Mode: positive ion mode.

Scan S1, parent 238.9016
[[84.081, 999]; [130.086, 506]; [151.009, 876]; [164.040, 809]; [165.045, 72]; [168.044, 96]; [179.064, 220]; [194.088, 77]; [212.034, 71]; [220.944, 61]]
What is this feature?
No confident formula. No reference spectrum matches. tR 74 s.

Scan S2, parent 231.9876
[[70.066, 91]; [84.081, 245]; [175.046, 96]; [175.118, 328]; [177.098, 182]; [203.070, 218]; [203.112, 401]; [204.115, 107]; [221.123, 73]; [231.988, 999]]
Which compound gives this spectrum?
No confident formula. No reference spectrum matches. tR 75 s.

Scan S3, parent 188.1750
[[84.045, 273] C4H6NO+ (loss of C5H16N2); [84.081, 117] C5H10N+ (loss of C4H12N2O); [100.076, 107] C5H10NO+ (loss of C4H12N2); [114.091, 225] C6H12NO+ (loss of C3H10N2); [130.086, 123]; [144.113, 146] C6H14N3O+ (loss of C3H8); [165.112, 121]; [171.149, 579] C9H19N2O+ (loss of NH3); [183.149, 133]; [188.175, 999] precursor]
Identity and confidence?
Likely formula C9H21N3O ([M+H]+, ion C9H22N3O+). tR 77 s.

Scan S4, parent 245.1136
[[70.066, 185] C4H8N+ (loss of C6H9NO5); [84.081, 173] C5H10N+ (loss of C5H7NO5); [100.076, 999] C5H10NO+ (loss of C5H7NO4); [112.051, 580]; [113.054, 194]; [116.070, 322] C5H10NO2+ (loss of C5H7NO3); [203.972, 173]; [221.982, 468]; [222.980, 192]; [245.111, 316] precursor]
Best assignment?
Best ion formula, uncertain: C10H17N2O5+. This scan alone may not settle the call. tR 77 s.
Possible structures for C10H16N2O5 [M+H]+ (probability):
39% Prolylglutamic acid, O=C(O)CCC(NC(=O)C1CCCN1)C(=O)O
61% something else

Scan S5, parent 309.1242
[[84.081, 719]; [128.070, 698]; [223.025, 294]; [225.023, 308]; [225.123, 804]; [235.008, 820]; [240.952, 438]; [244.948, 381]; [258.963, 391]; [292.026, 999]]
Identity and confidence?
Fragments with one fitting formula: 84.081 C5H10N+. Possible markers: 84.081 (lysine or pipecolate immonium). No confident formula. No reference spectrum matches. tR 76 s.

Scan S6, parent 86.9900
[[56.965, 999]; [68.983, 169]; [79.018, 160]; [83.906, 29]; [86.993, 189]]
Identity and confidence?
Likely inorganic or metal-containing ion. tR 75 s.

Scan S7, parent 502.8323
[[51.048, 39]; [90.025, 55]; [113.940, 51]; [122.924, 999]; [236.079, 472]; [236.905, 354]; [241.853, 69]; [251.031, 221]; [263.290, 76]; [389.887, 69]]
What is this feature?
Likely inorganic or metal-containing ion. tR 75 s.

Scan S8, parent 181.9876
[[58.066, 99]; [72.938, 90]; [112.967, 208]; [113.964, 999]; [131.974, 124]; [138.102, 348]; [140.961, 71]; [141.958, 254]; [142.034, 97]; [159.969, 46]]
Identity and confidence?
Likely inorganic or metal-containing ion. tR 75 s.

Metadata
Organisms in the study include: Bacteria, Fungi
Acquired on: Q Exactive Plus
Material: building material coupon swab
Setting: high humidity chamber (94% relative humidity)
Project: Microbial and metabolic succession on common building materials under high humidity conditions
Keywords: metabolomics, built environment
MassIVE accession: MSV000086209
